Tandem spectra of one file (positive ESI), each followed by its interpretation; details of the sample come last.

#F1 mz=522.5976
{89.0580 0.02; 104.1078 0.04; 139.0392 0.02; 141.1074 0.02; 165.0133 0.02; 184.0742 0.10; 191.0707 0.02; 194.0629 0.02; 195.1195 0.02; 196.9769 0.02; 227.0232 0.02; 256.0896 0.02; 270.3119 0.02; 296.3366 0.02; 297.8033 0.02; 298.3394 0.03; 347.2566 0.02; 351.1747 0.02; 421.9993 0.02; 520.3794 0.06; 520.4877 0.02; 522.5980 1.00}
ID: Small ions: 139.0392 C7H7O3+. Formula: undetermined. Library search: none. It comes off at 789 s.

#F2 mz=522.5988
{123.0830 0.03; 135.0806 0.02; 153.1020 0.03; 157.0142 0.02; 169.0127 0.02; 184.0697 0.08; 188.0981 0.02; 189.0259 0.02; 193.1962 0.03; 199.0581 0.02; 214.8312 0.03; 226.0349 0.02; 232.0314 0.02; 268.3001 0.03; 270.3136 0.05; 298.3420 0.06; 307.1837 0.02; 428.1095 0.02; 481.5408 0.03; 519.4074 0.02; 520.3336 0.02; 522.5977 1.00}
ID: Small ions: 153.1020 C8H13N2O+, 135.0806 C9H11O+. Formula: undetermined. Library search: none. It comes off at 773 s.

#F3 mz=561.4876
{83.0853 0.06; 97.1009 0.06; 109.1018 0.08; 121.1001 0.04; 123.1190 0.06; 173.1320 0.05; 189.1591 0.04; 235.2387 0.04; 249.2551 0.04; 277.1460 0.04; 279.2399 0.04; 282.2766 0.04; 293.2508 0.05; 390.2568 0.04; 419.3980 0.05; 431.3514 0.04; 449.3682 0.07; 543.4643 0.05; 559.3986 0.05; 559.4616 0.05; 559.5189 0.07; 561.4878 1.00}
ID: Ion formula probably C36H65O4+. It comes off at 780 s.

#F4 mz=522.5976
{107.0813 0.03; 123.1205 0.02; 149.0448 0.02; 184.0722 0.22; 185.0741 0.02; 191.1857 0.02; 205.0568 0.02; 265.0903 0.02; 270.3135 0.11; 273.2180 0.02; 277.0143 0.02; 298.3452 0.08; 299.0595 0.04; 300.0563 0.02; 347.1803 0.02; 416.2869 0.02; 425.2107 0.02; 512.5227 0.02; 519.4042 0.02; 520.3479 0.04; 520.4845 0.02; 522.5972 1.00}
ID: Small ions: 149.0448 C5H9O5+, 107.0813 C3H11N2O2+. Formula: undetermined. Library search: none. It comes off at 791 s.

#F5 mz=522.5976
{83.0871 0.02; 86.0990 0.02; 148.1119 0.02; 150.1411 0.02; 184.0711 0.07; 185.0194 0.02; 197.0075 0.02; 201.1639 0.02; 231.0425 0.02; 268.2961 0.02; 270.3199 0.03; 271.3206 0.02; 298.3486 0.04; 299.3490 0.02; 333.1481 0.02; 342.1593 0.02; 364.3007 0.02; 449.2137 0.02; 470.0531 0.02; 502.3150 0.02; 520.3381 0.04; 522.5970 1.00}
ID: Small ions: 148.1119 C10H14N+. Formula: undetermined. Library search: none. It comes off at 767 s.

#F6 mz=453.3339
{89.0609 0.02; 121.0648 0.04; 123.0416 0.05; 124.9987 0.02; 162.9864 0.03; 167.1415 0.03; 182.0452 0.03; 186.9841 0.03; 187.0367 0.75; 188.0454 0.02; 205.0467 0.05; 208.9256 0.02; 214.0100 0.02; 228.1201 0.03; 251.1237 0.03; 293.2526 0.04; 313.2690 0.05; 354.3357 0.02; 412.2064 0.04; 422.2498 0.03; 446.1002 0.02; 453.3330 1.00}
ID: Ion formula probably C28H46NaO3+. This ion alone may not settle the call. (p = 0.84). It comes off at 779 s.
Annotated peaks: 453.3330 C28H46NaO3+ precursor | 187.0367 C9H8NaO3+ | 167.1415 C9H20NaO+ | 123.0416 C5H8NaO2+ | 121.0648 C8H9O+

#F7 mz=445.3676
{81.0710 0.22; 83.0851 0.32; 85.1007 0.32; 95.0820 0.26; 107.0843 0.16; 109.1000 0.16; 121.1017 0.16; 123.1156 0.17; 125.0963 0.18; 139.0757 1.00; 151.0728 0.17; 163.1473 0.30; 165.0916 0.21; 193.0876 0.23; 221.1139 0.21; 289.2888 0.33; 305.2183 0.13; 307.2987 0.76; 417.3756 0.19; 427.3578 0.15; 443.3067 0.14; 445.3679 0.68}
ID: Mass differences fit H2O to 427.3578. Small ions: 165.0916 C10H13O2+, 139.0757 C8H11O2+, 125.0963 C8H13O+, 121.1017 C9H13+, 85.1007 C6H13+, 83.0851 C6H11+. Formula: undetermined. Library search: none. It comes off at 782 s.

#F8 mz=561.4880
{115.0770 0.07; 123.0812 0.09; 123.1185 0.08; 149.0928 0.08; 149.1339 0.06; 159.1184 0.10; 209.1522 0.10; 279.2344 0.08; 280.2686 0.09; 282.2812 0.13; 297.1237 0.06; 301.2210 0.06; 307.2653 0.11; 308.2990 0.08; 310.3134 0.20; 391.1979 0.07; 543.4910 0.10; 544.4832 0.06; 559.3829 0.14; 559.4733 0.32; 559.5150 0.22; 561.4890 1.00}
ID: Ion formula probably C36H65O4+. It comes off at 774 s.

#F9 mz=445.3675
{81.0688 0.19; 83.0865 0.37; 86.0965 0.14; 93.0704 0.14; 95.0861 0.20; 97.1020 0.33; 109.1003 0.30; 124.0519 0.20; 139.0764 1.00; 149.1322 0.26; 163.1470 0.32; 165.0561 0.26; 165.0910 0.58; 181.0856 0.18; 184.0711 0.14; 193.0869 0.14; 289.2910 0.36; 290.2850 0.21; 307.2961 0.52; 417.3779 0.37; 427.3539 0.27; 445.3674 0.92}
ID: Small ions: 149.1322 C11H17+, 95.0861 C7H11+, 93.0704 C7H9+, 86.0965 C5H12N+. Formula: undetermined. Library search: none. It comes off at 785 s.

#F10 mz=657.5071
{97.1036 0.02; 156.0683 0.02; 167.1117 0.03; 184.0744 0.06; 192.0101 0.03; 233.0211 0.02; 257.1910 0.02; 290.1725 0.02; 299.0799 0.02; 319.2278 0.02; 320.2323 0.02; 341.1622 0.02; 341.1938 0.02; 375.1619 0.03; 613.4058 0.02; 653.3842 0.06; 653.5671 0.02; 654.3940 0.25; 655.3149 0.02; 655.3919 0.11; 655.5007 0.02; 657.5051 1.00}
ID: Ion formula probably C39H70NaO6+. The call may need more than this one scan. It comes off at 792 s.

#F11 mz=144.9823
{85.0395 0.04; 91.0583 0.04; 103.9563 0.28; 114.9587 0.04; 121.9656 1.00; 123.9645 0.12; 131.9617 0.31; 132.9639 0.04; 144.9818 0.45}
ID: Reads as inorganic or metal-containing ion. (p = 0.80). It comes off at 797 s.

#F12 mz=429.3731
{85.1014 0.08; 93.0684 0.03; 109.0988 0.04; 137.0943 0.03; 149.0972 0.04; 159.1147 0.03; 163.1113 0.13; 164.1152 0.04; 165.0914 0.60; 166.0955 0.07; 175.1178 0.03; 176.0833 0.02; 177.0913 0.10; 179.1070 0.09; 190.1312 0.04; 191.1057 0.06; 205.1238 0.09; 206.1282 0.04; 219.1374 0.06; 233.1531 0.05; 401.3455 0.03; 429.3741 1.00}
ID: Ion formula C29H49O2+; adduct and structure open. This scan alone may not settle the call. (p = 0.97). It comes off at 771 s.
Annotated peaks: 429.3741 C29H49O2+ precursor | 233.1531 C15H21O2+ | 219.1374 C14H19O2+ | 191.1057 C12H15O2+ | 179.1070 C11H15O2+ | 177.0913 C11H13O2+ | 165.0914 C10H13O2+ | 163.1113 C11H15O+ | 85.1014 C6H13+

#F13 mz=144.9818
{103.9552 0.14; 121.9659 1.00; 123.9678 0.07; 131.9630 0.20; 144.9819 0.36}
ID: Reads as inorganic or metal-containing ion. (p = 0.80). It comes off at 793 s.

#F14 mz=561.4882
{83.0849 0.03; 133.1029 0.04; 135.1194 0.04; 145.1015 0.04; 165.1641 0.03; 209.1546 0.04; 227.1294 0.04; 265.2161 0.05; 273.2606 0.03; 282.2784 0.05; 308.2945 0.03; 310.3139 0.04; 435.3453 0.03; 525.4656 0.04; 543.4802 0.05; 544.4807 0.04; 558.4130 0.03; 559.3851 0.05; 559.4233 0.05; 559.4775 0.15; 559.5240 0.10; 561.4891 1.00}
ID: Ion formula probably C36H65O4+. It comes off at 773 s.

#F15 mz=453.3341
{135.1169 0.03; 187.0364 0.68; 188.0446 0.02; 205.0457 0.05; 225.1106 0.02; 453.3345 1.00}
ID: Ion formula probably C28H46NaO3+. This ion alone may not settle the call. (p = 0.79). It comes off at 782 s.
Annotated peaks: 453.3345 C28H46NaO3+ precursor | 187.0364 C9H8NaO3+

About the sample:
Species: Homo sapiens
Acquired on: maXis 4G
Preparation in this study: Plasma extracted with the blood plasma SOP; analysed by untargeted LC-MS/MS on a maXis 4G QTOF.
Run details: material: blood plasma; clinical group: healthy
Dataset: Nobel twin study blood plasma
Tags: blood, serum, twins, NAFLD, Cirrhosis
